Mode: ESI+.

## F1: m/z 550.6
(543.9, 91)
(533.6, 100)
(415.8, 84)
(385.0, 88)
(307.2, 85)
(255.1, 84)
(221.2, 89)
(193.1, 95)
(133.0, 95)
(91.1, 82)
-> Ion formula probably C38H80N+. RT 534 s.

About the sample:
Acquired on: maXis
Run details: blank injection
Study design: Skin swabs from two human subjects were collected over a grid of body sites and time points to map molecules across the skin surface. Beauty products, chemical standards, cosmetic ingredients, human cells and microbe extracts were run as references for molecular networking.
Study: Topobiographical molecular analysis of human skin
